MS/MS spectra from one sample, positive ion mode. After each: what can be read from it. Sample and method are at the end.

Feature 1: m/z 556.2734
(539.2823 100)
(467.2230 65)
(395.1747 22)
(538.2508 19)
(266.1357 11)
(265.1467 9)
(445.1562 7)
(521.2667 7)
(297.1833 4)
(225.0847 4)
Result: Best ion formula, uncertain: C27H42NO11+. This scan alone may not settle the call. Some main peaks are unassigned, so the spectrum may be mixed. RT = 701 s

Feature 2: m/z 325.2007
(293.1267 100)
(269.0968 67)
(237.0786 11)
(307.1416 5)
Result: Best ion formula, uncertain: C18H29O5+. This scan alone may not settle the call. Some main peaks are unassigned, so the spectrum may be mixed. RT = 705 s

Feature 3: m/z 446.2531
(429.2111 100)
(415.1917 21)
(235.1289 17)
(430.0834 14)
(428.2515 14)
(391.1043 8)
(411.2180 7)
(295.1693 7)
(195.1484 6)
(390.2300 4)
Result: Best ion formula, uncertain: C25H36NO6+. This scan alone may not settle the call. RT = 706 s

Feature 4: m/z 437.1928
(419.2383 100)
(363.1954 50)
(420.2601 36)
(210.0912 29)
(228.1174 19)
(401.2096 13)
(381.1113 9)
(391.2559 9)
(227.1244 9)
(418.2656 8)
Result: Best ion formula, uncertain: C24H30NaO6+. This scan alone may not settle the call. Some main peaks are unassigned, so the spectrum may be mixed. RT = 707 s

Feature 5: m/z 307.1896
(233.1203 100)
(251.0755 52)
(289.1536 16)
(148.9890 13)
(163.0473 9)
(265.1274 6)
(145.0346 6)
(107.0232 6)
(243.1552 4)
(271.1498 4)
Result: Ion formula C18H27O4+; adduct and structure open. This scan alone may not settle the call. Some main peaks are unassigned, so the spectrum may be mixed. RT = 720 s

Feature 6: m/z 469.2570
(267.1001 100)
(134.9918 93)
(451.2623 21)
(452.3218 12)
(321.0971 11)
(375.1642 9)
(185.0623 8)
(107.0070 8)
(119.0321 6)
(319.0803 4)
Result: Best ion formula, uncertain: C28H37O6+. RT = 722 s

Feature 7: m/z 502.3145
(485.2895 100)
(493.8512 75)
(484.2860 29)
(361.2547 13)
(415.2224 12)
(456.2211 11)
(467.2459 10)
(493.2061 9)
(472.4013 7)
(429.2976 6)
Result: Best ion formula, uncertain: C29H44NO6+. RT = 731 s

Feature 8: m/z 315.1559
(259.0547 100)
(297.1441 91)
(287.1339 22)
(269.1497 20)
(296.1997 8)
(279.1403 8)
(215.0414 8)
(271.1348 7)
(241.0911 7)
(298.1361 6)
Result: Best ion formula, uncertain: C17H24NaO4+. Another ion of the same compound would help confirm this. Some main peaks are unassigned, so the spectrum may be mixed. RT = 739 s

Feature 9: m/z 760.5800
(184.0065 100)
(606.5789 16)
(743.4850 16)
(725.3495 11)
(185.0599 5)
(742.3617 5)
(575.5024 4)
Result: A weak lead: PC 34:1, C42H83NO8P, [M]+. This scan alone may not settle the call. RT = 741 s

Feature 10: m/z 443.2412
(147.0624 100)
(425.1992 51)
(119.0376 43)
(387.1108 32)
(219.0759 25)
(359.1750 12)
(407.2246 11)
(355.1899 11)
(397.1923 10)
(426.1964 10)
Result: Best ion formula, uncertain: C26H35O6+. This scan alone may not settle the call. Some main peaks are unassigned, so the spectrum may be mixed. RT = 742 s

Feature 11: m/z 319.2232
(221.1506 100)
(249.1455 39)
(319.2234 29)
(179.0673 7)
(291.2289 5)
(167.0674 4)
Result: Likely formula C18H32O3 ([M+Na]+, ion C18H32NaO3+). This scan alone may not settle the call. RT = 744 s

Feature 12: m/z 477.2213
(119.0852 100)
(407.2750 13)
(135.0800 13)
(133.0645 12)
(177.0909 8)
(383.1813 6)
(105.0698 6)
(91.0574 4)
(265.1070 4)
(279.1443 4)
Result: By mass alone: 119.0852 C9H11+, 105.0698 C8H9+. RT = 745 s

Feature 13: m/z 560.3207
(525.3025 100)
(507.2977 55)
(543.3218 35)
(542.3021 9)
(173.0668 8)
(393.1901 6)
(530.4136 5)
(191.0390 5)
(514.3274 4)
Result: Best ion formula, uncertain: C31H46NO8+. This scan alone may not settle the call. Some main peaks are unassigned, so the spectrum may be mixed. RT = 753 s

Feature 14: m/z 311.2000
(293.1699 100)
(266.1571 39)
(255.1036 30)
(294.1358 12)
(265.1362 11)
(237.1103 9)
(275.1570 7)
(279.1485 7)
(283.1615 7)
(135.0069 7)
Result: Best ion formula, uncertain: C21H27O2+. This scan alone may not settle the call. Some main peaks are unassigned, so the spectrum may be mixed. RT = 754 s

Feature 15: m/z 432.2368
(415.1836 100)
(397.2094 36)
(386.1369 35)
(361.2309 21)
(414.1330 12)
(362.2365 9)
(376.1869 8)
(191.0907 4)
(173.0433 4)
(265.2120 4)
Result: Ion formula C24H34NO6+; adduct and structure open. This scan alone may not settle the call. Some main peaks are unassigned, so the spectrum may be mixed. RT = 756 s

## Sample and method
Sample origin: Homo sapiens
Mass spectrometer: LTQ Orbitrap Velos
Preparation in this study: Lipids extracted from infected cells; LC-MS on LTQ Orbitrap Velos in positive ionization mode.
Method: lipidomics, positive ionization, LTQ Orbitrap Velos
Treatment: icSARS-CoV infection
Dose: MOI 5
Strain: 2B4
Time: 36 h post-infection
Material: cells
Project: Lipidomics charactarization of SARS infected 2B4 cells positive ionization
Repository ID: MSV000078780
